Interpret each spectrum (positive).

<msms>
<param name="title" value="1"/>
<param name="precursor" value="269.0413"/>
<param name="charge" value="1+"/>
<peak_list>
<pt Mz="102.0553" h="100" assignment="C4H8NO2+"/>
<pt Mz="167.9936" h="68" assignment="C7H6NS2+"/>
<pt Mz="199.0079" h="58"/>
<pt Mz="56.0502" h="36" assignment="C3H6N+"/>
<pt Mz="158.9769" h="32"/>
<pt Mz="101.0602" h="20" assignment="C5H9O2+"/>
<pt Mz="186.9721" h="13"/>
<pt Mz="184.9921" h="13"/>
<pt Mz="227.0022" h="11"/>
<pt Mz="74.0607" h="9" assignment="C3H8NO+"/>
<pt Mz="269.0414" h="7" assignment="precursor"/>
<pt Mz="156.9972" h="7"/>
<pt Mz="74.0241" h="6" assignment="C2H4NO2+"/>
<pt Mz="223.0349" h="4"/>
</peak_list>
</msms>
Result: [M+H]+ of C11H12N2O2S2; a weak lead is 2-amino-4-(1,3-benzothiazol-2-ylsulfanyl)butanoic acid, NC(CCSc1nc2ccccc2s1)C(=O)O or something close to it. Class: Benzothiazoles. (p = 0.51). tR 3.8 min.
Possible structures for C11H12N2O2S2 [M+H]+ (probability): 0.37 2-amino-4-(1,3-benzothiazol-2-ylsulfanyl)butanoic acid, NC(CCSc1nc2ccccc2s1)C(=O)O | 0.63 none of these

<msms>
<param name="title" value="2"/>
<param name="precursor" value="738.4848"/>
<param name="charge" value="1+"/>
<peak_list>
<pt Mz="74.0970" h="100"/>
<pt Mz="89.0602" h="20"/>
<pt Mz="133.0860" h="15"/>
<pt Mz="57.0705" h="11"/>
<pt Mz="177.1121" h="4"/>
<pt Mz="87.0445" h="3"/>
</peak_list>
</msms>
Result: Fragments with one fitting formula: 133.0860 C6H13O3+, 89.0602 C4H9O2+, 74.0970 C4H12N+, 57.0705 C4H9+. Often a marker: 89.0602 (polyethylene glycol unit); isomers are possible. tR 3.8 min.

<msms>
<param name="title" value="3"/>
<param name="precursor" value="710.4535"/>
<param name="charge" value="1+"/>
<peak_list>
<pt Mz="89.0602" h="100" assignment="C4H9O2+"/>
<pt Mz="133.0860" h="62" assignment="C6H13O3+"/>
<pt Mz="87.0445" h="13" assignment="C4H7O2+"/>
<pt Mz="177.1122" h="13" assignment="C8H17O4+"/>
<pt Mz="101.0602" h="10" assignment="C5H9O2+"/>
<pt Mz="145.0860" h="5" assignment="C7H13O3+"/>
<pt Mz="107.0705" h="4"/>
<pt Mz="131.0702" h="3"/>
<pt Mz="57.0342" h="3"/>
<pt Mz="73.0288" h="2"/>
</peak_list>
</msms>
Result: Likely formula C31H64O16 ([M+NH4]+, ion C31H68NO16+). Class: Organooxygen compounds. (p = 0.85). tR 3.8 min.
Possible structures for C31H64O16 [M+NH4]+ (probability): 0.15 COCCOCCOCCOCCOCCOCCOCCOCCOCCOCCOCCOCCOCCOCCOCCO | 0.03 OCCOCCOCCOCCOCCOCCOCCCOCCOCCOCCOCCOCCOCCOCCOCCO (in silico) | 0.03 CC(COCCOCCOCCOCCOCCOCCOCCO)OCCOCCOCCOCCOCCOCCOCCO (in silico) | 0.03 OCCOCCOCCOCCOCCOCCOCCOCCCOCCOCCOCCOCCOCCOCCOCCO (in silico) | 0.76 none of these

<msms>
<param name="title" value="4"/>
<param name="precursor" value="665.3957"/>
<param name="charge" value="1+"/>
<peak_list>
<pt Mz="89.0602" h="100" assignment="C4H9O2+"/>
<pt Mz="133.0860" h="45" assignment="C6H13O3+"/>
<pt Mz="87.0445" h="13" assignment="C4H7O2+"/>
<pt Mz="101.0600" h="9" assignment="C5H9O2+"/>
<pt Mz="147.0916" h="9"/>
<pt Mz="177.1120" h="8" assignment="C8H17O4+"/>
<pt Mz="145.0861" h="5" assignment="C7H13O3+"/>
<pt Mz="99.0446" h="3"/>
<pt Mz="107.0706" h="2"/>
<pt Mz="57.0341" h="2"/>
</peak_list>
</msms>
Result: Ion formula probably C29H61O16+. (p = 0.56). tR 3.8 min.
Possible structures for C29H60O16 [M+H]+ (probability): 0.05 OCCOCCOCCOCCOCCOCCOCCOCC(O)COCCOCCOCCOCCOCCOCCO (in silico) | 0.03 OCCOCCOCCOCCOCCOCCOCCOCCOCCOCCOCCOCCOCCOCC(O)CO (in silico) | 0.03 OCCOCCOCCOCCOCCOCCOCCOCOCCOCCOCCOCCOCCOCCOCCO (in silico) | 0.89 none of these

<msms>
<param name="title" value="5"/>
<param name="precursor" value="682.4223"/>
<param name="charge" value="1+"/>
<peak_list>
<pt Mz="89.0602" h="100" assignment="C4H9O2+"/>
<pt Mz="133.0860" h="56" assignment="C6H13O3+"/>
<pt Mz="87.0446" h="14" assignment="C4H7O2+"/>
<pt Mz="177.1121" h="12" assignment="C8H17O4+"/>
<pt Mz="101.0601" h="9" assignment="C5H9O2+"/>
<pt Mz="145.0860" h="5" assignment="C7H13O3+"/>
<pt Mz="57.0341" h="3"/>
<pt Mz="131.0704" h="3"/>
<pt Mz="107.0706" h="2"/>
</peak_list>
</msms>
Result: Likely formula C29H60O16 ([M+NH4]+, ion C29H64NO16+). (p = 0.79). tR 3.8 min.
Possible structures for C29H60O16 [M+NH4]+ (probability): 0.09 OCCOCCOCCOCCOCCOCCOCCOCC(O)COCCOCCOCCOCCOCCOCCO (in silico) | 0.05 COC(O)COCCOCCOCCOCCOCCOCCOCCOCCOCCOCCOCCOCCOCCO | 0.03 OCCOCCOCCOCCOCCOCCOCC(O)CC(O)COCCOCCOCCOCCOCCOCCO (in silico) | 0.83 none of these

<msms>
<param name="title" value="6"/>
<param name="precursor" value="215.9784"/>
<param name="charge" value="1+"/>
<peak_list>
<pt Mz="215.9783" h="100" assignment="precursor"/>
<pt Mz="152.0164" h="31" assignment="C7H6NOS+ loss of O2S"/>
<pt Mz="169.9728" h="27" assignment="C6H4NOS2+ loss of CH2O2"/>
<pt Mz="134.0059" h="26" assignment="C7H4NS+ loss of H2O3S"/>
<pt Mz="153.9779" h="10" assignment="C6H4NS2+ loss of CH2O3"/>
<pt Mz="106.0290" h="10" assignment="C6H4NO+"/>
<pt Mz="162.0120" h="6"/>
<pt Mz="124.0217" h="6" assignment="C6H6NS+ loss of CO3S"/>
<pt Mz="92.0499" h="6" assignment="C6H6N+"/>
<pt Mz="72.0450" h="4"/>
<pt Mz="141.9780" h="4" assignment="C5H4NS2+ loss of C2H2O3"/>
<pt Mz="130.0499" h="2"/>
<pt Mz="131.0536" h="2"/>
<pt Mz="73.0483" h="2"/>
</peak_list>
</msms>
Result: Tentatively 2-Benzothiazolesulfonic acid, O=S(=O)(O)c1nc2ccccc2s1 (C7H5NO3S2, [M+H]+). Class: Benzothiazoles. (p = 0.61). tR 3.8 min.
Possible structures for C7H5NO3S2 [M+H]+ (probability): 0.61 2-Benzothiazolesulfonic acid, O=S(=O)(O)c1nc2ccccc2s1 | 0.39 none of these

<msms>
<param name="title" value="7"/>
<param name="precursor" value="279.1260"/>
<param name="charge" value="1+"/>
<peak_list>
<pt Mz="243.1048" h="100" assignment="C12H19O3S+ loss of 2 H2O"/>
<pt Mz="240.9642" h="71"/>
<pt Mz="114.9853" h="60" assignment="C4H3O2S+"/>
<pt Mz="179.0889" h="52" assignment="C11H15S+"/>
<pt Mz="263.9810" h="49"/>
<pt Mz="279.1237" h="43" assignment="precursor"/>
<pt Mz="123.0263" h="42" assignment="C7H7S+"/>
<pt Mz="261.1159" h="34" assignment="C12H21O4S+ loss of H2O"/>
<pt Mz="207.0841" h="34" assignment="C12H15OS+ loss of H8O4"/>
<pt Mz="67.0549" h="32" assignment="C5H7+"/>
<pt Mz="97.0109" h="31" assignment="C5H5S+"/>
<pt Mz="258.9753" h="28"/>
<pt Mz="186.0918" h="28"/>
<pt Mz="132.9954" h="27" assignment="C4H5O3S+"/>
</peak_list>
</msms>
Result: Likely formula C12H22O5S ([M+H]+, ion C12H23O5S+). (p = 0.84). tR 3.9 min.

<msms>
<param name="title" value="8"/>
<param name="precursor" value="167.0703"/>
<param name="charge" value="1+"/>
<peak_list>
<pt Mz="167.0695" h="100" assignment="precursor"/>
<pt Mz="125.0599" h="35" assignment="C7H9O2+ loss of C2H2O"/>
<pt Mz="107.0859" h="30"/>
<pt Mz="84.9602" h="18"/>
<pt Mz="149.0962" h="17"/>
<pt Mz="121.1014" h="14"/>
<pt Mz="109.0651" h="11" assignment="C7H9O+ loss of C2H2O2"/>
<pt Mz="93.0703" h="10" assignment="C7H9+ loss of C2H2O3"/>
<pt Mz="139.0325" h="10"/>
<pt Mz="121.0650" h="10" assignment="C8H9O+ loss of CH2O2"/>
<pt Mz="110.0365" h="8" assignment="C6H6O2+•"/>
<pt Mz="79.0547" h="7" assignment="C6H7+ loss of C3H4O3"/>
<pt Mz="125.0962" h="6"/>
<pt Mz="149.0441" h="5"/>
</peak_list>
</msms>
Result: Likely formula C9H10O3 ([M+H]+, ion C9H11O3+). (p = 0.72). tR 3.9 min.

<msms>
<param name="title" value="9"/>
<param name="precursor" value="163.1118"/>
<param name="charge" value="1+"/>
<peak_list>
<pt Mz="163.1116" h="100" assignment="precursor"/>
<pt Mz="91.0547" h="56" assignment="C7H7+ loss of C4H8O"/>
<pt Mz="139.9821" h="45"/>
<pt Mz="135.0805" h="38" assignment="C9H11O+ loss of C2H4"/>
<pt Mz="145.1012" h="32" assignment="C11H13+ loss of H2O"/>
<pt Mz="119.0857" h="32" assignment="C9H11+ loss of C2H4O"/>
<pt Mz="117.0701" h="21" assignment="C9H9+ loss of C2H6O"/>
<pt Mz="116.9664" h="20"/>
<pt Mz="80.9456" h="13"/>
<pt Mz="59.0498" h="12" assignment="C3H7O+"/>
<pt Mz="105.0702" h="5" assignment="C8H9+ loss of C3H6O"/>
<pt Mz="98.9560" h="4"/>
<pt Mz="130.0778" h="2"/>
<pt Mz="79.0548" h="2"/>
</peak_list>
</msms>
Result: Likely formula C11H14O ([M+H]+, ion C11H15O+). (p = 0.75). tR 3.9 min.

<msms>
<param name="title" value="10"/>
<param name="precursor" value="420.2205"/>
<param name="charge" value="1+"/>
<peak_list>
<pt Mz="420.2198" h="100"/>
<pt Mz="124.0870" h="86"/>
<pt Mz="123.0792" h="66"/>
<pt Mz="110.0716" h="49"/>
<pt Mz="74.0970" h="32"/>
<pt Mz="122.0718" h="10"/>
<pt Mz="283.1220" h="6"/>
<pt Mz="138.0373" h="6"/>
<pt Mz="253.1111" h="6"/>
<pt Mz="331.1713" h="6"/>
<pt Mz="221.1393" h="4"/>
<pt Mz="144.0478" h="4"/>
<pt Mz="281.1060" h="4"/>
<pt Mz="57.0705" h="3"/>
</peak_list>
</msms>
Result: Fragments with one fitting formula: 124.0870 C6H10N3+, 122.0718 C6H8N3+, 110.0716 C5H8N3+, 74.0970 C4H12N+. Often a marker: 110.0716 (histidine immonium); isomers are possible. tR 3.9 min.

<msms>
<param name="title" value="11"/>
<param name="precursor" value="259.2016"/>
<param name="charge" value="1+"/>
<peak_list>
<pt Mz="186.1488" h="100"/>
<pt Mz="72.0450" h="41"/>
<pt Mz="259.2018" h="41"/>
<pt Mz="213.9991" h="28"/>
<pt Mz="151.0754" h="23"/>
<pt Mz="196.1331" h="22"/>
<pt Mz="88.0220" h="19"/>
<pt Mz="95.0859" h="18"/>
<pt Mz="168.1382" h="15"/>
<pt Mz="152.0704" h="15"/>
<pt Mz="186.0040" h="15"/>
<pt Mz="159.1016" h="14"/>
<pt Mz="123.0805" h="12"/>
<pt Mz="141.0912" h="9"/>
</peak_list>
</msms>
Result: Mass differences fit C3H9NO2 to 168.1382. Fragments with one fitting formula: 159.1016 C8H15O3+, 141.0912 C8H13O2+, 123.0805 C8H11O+, 95.0859 C7H11+, 72.0450 C3H6NO+. tR 3.9 min.

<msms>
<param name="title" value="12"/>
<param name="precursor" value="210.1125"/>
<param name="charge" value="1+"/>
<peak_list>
<pt Mz="72.0450" h="100" assignment="C3H6NO+"/>
<pt Mz="165.0545" h="61" assignment="C9H9O3+ loss of C2H7N"/>
<pt Mz="210.1123" h="29" assignment="precursor"/>
<pt Mz="112.0760" h="2"/>
</peak_list>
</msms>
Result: Tentatively 3,4-dimethoxy-N,N-dimethylbenzamide, COc1ccc(C(=O)N(C)C)cc1OC (C11H15NO3, [M+H]+). (p = 0.53). tR 3.9 min.
Possible structures for C11H15NO3 [M+H]+ (probability): 0.53 3,4-dimethoxy-N,N-dimethylbenzamide, COc1ccc(C(=O)N(C)C)cc1OC | 0.47 none of these

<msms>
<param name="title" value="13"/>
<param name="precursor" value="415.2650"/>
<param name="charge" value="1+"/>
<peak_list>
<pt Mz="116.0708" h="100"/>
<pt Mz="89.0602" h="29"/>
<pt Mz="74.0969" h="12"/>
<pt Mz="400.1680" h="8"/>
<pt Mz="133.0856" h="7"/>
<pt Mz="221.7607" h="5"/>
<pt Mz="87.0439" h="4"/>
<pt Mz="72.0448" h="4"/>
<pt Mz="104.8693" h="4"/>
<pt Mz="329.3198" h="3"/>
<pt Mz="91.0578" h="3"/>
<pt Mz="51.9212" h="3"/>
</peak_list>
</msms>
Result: Fragments with one fitting formula: 116.0708 C5H10NO2+, 89.0602 C4H9O2+, 74.0969 C4H12N+. Often a marker: 89.0602 (polyethylene glycol unit); isomers are possible. Formula candidates: C17H39N2O9+ (score 0.09, explains 60%). tR 3.9 min.

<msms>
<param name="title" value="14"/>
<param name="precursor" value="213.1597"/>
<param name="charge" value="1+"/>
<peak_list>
<pt Mz="112.0760" h="100" assignment="C6H10NO+"/>
<pt Mz="128.0708" h="33" assignment="C6H10NO2+ loss of C5H11N"/>
<pt Mz="213.1601" h="31" assignment="precursor"/>
<pt Mz="84.0813" h="28" assignment="C5H10N+"/>
<pt Mz="69.0705" h="17" assignment="C5H9+"/>
<pt Mz="86.0970" h="12" assignment="C5H12N+"/>
<pt Mz="72.0814" h="6" assignment="C4H10N+"/>
<pt Mz="88.0759" h="5" assignment="C4H10NO+"/>
<pt Mz="108.0444" h="3"/>
<pt Mz="111.0801" h="2"/>
<pt Mz="107.0857" h="2"/>
<pt Mz="140.1432" h="2"/>
<pt Mz="93.0703" h="2"/>
<pt Mz="95.0859" h="2"/>
</peak_list>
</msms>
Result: Likely formula C11H20N2O2 ([M+H]+, ion C11H21N2O2+). (p = 0.84). tR 3.9 min.

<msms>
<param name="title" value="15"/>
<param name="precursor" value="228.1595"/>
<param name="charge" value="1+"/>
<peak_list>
<pt Mz="128.1071" h="100" assignment="C7H14NO+"/>
<pt Mz="156.1019" h="95" assignment="C8H14NO2+ loss of C4H8O"/>
<pt Mz="72.0450" h="17" assignment="C3H6NO+"/>
<pt Mz="183.0110" h="11"/>
<pt Mz="55.0549" h="11" assignment="C4H7+"/>
<pt Mz="228.1589" h="4" assignment="precursor"/>
<pt Mz="111.0442" h="3"/>
<pt Mz="182.1901" h="3"/>
<pt Mz="60.0449" h="2"/>
</peak_list>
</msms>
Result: Likely formula C12H21NO3 ([M+H]+, ion C12H22NO3+). (p = 0.86). tR 4.0 min.

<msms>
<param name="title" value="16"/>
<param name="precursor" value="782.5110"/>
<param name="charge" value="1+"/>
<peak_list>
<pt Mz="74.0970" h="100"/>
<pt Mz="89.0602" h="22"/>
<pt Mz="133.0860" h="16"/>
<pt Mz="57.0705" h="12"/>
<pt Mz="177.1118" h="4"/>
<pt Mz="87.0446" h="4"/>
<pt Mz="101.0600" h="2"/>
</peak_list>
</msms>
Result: Fragments with one fitting formula: 133.0860 C6H13O3+, 89.0602 C4H9O2+, 74.0970 C4H12N+, 57.0705 C4H9+. Often a marker: 133.0860 (polyethylene glycol unit), 89.0602 (polyethylene glycol unit); isomers are possible. tR 4.0 min.

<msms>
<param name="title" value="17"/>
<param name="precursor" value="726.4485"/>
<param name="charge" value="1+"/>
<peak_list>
<pt Mz="89.0602" h="100" assignment="C4H9O2+"/>
<pt Mz="133.0860" h="50" assignment="C6H13O3+"/>
<pt Mz="87.0445" h="14" assignment="C4H7O2+"/>
<pt Mz="177.1120" h="13" assignment="C8H17O4+"/>
<pt Mz="101.0601" h="9" assignment="C5H9O2+"/>
<pt Mz="145.0862" h="5" assignment="C7H13O3+"/>
<pt Mz="131.0706" h="3"/>
<pt Mz="107.0705" h="3"/>
<pt Mz="57.0342" h="2"/>
<pt Mz="99.0445" h="2"/>
<pt Mz="59.0497" h="2"/>
</peak_list>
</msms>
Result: Likely formula C31H64O17 ([M+NH4]+, ion C31H68NO17+). Class: Glycerolipids. (p = 0.81). tR 4.0 min.
Possible structures for C31H64O17 [M+NH4]+ (probability): 0.07 OCCOCCOCCOCCOCCOCCOCCOCC(O)COCCOCCOCCOCCOCCOCCOCCO (in silico) | 0.03 OCCOCCOCCOCCOCCOCCOCCOCCOCC(O)COCCOCCOCCOCCOCCOCCO (in silico) | 0.90 none of these

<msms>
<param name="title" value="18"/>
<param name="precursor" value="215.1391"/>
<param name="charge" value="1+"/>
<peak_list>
<pt Mz="112.0760" h="100" assignment="C6H10NO+"/>
<pt Mz="170.0811" h="46" assignment="C8H12NO3+ loss of C2H7N"/>
<pt Mz="69.0705" h="17" assignment="C5H9+"/>
<pt Mz="130.0323" h="3"/>
<pt Mz="86.0969" h="2"/>
</peak_list>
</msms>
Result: Likely formula C10H18N2O3 ([M+H]+, ion C10H19N2O3+). (p = 0.80). tR 4.0 min.

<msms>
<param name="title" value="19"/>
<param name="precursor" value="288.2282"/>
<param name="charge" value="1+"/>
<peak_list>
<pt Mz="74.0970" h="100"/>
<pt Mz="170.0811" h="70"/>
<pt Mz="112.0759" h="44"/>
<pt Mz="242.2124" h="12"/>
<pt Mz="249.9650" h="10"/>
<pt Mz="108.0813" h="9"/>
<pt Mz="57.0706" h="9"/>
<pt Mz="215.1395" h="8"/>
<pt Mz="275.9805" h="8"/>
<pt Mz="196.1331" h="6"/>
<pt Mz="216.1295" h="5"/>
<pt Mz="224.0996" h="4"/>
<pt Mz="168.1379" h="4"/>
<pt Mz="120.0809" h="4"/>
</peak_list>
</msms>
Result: Fragments with one fitting formula: 112.0759 C6H10NO+, 74.0970 C4H12N+, 57.0706 C4H9+. tR 4.0 min.

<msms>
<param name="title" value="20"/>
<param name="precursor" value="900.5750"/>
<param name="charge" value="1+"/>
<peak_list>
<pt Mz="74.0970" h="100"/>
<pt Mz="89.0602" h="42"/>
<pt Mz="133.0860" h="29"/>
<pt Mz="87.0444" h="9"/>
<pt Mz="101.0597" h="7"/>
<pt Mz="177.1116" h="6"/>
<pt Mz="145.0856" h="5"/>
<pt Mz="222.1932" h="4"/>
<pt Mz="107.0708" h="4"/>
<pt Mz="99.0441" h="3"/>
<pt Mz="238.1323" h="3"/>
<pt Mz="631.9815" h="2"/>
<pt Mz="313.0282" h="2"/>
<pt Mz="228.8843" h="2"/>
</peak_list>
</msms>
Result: Fragments with one fitting formula: 133.0860 C6H13O3+, 101.0597 C5H9O2+, 89.0602 C4H9O2+, 87.0444 C4H7O2+, 74.0970 C4H12N+. Often a marker: 133.0860 (polyethylene glycol unit), 89.0602 (polyethylene glycol unit); isomers are possible. tR 4.0 min.

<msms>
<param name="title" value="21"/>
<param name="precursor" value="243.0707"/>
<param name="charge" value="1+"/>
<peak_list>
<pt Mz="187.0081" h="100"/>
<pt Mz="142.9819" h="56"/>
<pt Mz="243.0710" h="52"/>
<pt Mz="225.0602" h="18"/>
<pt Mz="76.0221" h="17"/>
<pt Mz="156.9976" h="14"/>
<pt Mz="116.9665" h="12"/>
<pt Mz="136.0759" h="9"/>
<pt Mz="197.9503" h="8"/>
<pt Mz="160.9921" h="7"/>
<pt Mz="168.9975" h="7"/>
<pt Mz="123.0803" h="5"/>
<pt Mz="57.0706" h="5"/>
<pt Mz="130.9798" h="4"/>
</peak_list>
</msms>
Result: Mass differences fit H2O to 225.0602, C4H8 to 187.0081. tR 4.0 min.

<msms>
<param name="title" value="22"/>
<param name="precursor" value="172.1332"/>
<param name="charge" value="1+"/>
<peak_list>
<pt Mz="102.0917" h="100" assignment="C5H12NO+ loss of C4H6O"/>
<pt Mz="148.9771" h="70"/>
<pt Mz="86.0969" h="64" assignment="C5H12N+ loss of C4H6O2"/>
<pt Mz="72.0450" h="58" assignment="C3H6NO+"/>
<pt Mz="71.0498" h="45" assignment="C4H7O+"/>
<pt Mz="172.1327" h="36" assignment="precursor"/>
<pt Mz="98.0604" h="34" assignment="C5H8NO+ loss of C4H10O"/>
<pt Mz="112.0759" h="27" assignment="C6H10NO+ loss of C3H8O"/>
<pt Mz="130.9666" h="20"/>
<pt Mz="89.9403" h="19"/>
<pt Mz="154.1228" h="17" assignment="C9H16NO+ loss of H2O"/>
<pt Mz="125.9611" h="16"/>
<pt Mz="107.9506" h="15"/>
<pt Mz="55.0550" h="13" assignment="C4H7+"/>
</peak_list>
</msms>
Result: Likely formula C9H17NO2 ([M+H]+, ion C9H18NO2+). (p = 0.78). tR 4.0 min.

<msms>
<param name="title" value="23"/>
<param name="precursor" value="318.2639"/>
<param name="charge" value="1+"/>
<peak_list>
<pt Mz="89.0602" h="100"/>
<pt Mz="73.0290" h="38" assignment="C3H5O2+"/>
<pt Mz="133.0860" h="28"/>
<pt Mz="80.0550" h="24"/>
<pt Mz="74.0970" h="17" assignment="C4H12N+"/>
<pt Mz="58.0420" h="14"/>
<pt Mz="102.0679" h="14"/>
<pt Mz="87.0446" h="8" assignment="C4H7O2+"/>
<pt Mz="124.0808" h="5"/>
<pt Mz="177.1121" h="4"/>
<pt Mz="111.0732" h="3"/>
<pt Mz="90.0635" h="3"/>
<pt Mz="73.0656" h="3"/>
<pt Mz="107.0706" h="2"/>
</peak_list>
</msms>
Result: Ion formula probably C17H36NO4+. (p = 0.69). tR 4.0 min.

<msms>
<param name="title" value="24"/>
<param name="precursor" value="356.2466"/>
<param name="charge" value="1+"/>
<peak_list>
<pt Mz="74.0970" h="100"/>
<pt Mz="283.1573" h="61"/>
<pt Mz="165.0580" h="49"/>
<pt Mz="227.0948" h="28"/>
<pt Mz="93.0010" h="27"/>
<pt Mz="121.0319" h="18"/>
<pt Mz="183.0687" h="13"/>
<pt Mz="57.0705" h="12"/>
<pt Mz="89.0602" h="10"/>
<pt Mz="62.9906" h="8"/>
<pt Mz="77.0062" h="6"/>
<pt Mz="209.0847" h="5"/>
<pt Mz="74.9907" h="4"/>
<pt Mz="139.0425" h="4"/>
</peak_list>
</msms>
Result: Fragments with one fitting formula: 89.0602 C4H9O2+, 74.0970 C4H12N+, 57.0705 C4H9+. tR 4.0 min.

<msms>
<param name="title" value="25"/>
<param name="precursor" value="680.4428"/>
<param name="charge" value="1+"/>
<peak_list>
<pt Mz="89.0602" h="100" assignment="C4H9O2+"/>
<pt Mz="133.0859" h="43" assignment="C6H13O3+"/>
<pt Mz="87.0446" h="13" assignment="C4H7O2+"/>
<pt Mz="177.1119" h="10" assignment="C8H17O4+"/>
<pt Mz="131.0703" h="3"/>
<pt Mz="107.0703" h="2"/>
<pt Mz="73.0652" h="2"/>
</peak_list>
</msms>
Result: Likely formula C30H62O15 ([M+NH4]+, ion C30H66NO15+). Class: Organooxygen compounds. (p = 0.87). tR 4.1 min.
Possible structures for C30H62O15 [M+NH4]+ (probability): 0.43 CCOCCOCCOCCOCCOCCOCCOCCOCCOCCOCCOCCOCCOCCOCCO | 0.17 OCCOCCOCCOCCOCCOCCOCCCCOCCOCCOCCOCCOCCOCCOCCO | 0.40 none of these

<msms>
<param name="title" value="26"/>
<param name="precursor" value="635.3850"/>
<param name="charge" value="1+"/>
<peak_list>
<pt Mz="89.0602" h="100" assignment="C4H9O2+ from *CCOCCO"/>
<pt Mz="133.0860" h="31" assignment="C6H13O3+ from *CCOCCOCCO"/>
<pt Mz="87.0446" h="17" assignment="C4H7O2+"/>
<pt Mz="74.0971" h="4"/>
<pt Mz="217.1740" h="4"/>
<pt Mz="107.0706" h="3"/>
<pt Mz="177.1118" h="3"/>
<pt Mz="73.0655" h="2"/>
</peak_list>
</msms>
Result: [M+H]+ of C28H58O15, probably HO-PEG14-OH, OCCOCCOCCOCCOCCOCCOCCOCCOCCOCCOCCOCCOCCOCCO. Class: Organooxygen compounds. (p = 0.83). tR 4.1 min.
Possible structures for C28H58O15 [M+H]+ (probability): 0.83 HO-PEG14-OH, OCCOCCOCCOCCOCCOCCOCCOCCOCCOCCOCCOCCOCCOCCO | 0.17 none of these

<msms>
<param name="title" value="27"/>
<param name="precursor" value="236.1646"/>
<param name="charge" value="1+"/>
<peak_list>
<pt Mz="218.1539" h="100" assignment="C14H20NO+ loss of H2O"/>
<pt Mz="236.1644" h="60" assignment="precursor"/>
<pt Mz="190.1590" h="26" assignment="C13H20N+ loss of CH2O2"/>
</peak_list>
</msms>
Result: Likely formula C14H21NO2 ([M+H]+, ion C14H22NO2+). (p = 0.79). tR 4.1 min.
Possible structures for C14H21NO2 [M+H]+ (probability): 0.08 N,O-Didesmethyltramadol, CNCC1CCCCC1(O)c1cccc(O)c1 | 0.05 9-pyridin-2-ylnonanoic acid, O=C(O)CCCCCCCCc1ccccn1 | 0.87 none of these

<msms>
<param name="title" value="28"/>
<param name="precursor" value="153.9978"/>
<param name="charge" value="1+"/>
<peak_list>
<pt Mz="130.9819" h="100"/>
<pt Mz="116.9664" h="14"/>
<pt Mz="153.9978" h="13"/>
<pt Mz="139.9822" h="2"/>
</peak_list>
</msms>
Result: Reads as inorganic or metal-containing ion. (p = 0.80). tR 4.1 min.

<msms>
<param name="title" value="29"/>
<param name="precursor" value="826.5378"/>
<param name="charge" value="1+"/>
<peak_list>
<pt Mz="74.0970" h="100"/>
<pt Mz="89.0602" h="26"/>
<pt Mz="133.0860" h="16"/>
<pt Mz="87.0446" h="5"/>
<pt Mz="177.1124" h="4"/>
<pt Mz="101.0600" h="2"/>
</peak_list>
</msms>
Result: Fragments with one fitting formula: 133.0860 C6H13O3+, 89.0602 C4H9O2+, 74.0970 C4H12N+. Often a marker: 133.0860 (polyethylene glycol unit), 89.0602 (polyethylene glycol unit); isomers are possible. tR 4.1 min.

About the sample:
MS platform: Q Exactive HF
Preparation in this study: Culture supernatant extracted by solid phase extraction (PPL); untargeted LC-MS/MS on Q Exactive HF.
Sample: extract: solid phase extraction (PPL); material: culture supernatant
Data set: Iron Oxidizing Bacteria Exo-Metabolomics
Tags: Non-targeted Metabolomics, Iron Oxidizing Bacteria, Exo-Metabolome
